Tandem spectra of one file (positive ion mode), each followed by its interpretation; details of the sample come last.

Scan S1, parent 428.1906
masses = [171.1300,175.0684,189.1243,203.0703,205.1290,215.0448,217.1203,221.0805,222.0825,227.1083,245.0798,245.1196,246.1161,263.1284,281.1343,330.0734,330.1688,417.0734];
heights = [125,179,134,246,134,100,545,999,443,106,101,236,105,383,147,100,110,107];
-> Ion formula probably C20H30NO9+. A better scan would help confirm this. tR 3.0 min.

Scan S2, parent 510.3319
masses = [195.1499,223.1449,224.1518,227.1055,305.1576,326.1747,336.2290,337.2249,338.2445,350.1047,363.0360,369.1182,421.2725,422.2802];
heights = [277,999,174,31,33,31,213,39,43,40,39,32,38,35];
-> Candidate ion formulas, none certain: C30H44N3O4+, score 0.28. tR 3.4 min.

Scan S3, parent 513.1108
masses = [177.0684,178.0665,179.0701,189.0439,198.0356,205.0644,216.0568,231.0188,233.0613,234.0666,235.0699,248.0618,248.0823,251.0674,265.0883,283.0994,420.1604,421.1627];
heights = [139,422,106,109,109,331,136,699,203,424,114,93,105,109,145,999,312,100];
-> Candidate ion formulas, none certain: C20H25N4O8S2+, score 0.14. tR 3.7 min.

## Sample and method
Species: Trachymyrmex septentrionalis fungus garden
Instrument: maXis
This injection: material: fungus garden; method: C18 reversed phase, ESI, maXis Q-TOF; extract: dichloromethane/methanol
Data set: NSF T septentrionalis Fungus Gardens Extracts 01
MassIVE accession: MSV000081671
